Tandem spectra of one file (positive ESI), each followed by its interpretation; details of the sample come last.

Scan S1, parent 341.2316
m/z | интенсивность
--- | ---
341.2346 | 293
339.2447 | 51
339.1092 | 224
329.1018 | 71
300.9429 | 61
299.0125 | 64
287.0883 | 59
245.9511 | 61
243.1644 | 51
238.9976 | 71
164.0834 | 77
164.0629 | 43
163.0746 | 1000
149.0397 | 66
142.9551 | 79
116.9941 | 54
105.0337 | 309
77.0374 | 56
Ranked ion formulas (unconfirmed): C19H33O5+, score 0.18. Retention 6.3 min.

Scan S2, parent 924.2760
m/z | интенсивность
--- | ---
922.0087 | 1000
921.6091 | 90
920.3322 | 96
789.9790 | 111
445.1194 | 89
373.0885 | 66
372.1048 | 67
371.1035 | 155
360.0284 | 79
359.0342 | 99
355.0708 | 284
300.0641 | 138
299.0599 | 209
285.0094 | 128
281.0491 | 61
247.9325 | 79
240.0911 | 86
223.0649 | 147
Likely siloxane background ion. A better scan would help confirm this. Estimated probability 0.92. Retention 9.9 min.

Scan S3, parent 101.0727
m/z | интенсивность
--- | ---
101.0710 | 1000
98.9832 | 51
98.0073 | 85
Ion formula probably C4H9N2O+. Retention 8.1 min.

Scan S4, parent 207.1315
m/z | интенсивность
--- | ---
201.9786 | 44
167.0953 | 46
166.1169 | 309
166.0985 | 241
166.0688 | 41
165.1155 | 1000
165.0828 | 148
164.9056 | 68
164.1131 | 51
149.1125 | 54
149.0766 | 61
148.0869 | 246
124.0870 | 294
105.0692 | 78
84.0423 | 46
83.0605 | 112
Unknown. Retention 8.0 min.

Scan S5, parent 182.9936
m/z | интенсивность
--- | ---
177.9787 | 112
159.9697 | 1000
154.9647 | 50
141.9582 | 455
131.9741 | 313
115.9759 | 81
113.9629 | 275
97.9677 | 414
Likely inorganic or metal-containing ion. Estimated probability 0.80. Retention 12.4 min.

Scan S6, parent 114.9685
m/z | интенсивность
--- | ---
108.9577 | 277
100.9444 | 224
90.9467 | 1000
Likely inorganic or metal-containing ion. A better scan would help confirm this. Estimated probability 0.74. Retention 12.3 min.

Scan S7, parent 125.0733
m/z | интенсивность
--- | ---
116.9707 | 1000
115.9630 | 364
Likely inorganic or metal-containing ion. Estimated probability 0.80. Retention 7.7 min.

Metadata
Mass spectrometer: maXis
Run type: blank
Title: Danone fermentation study
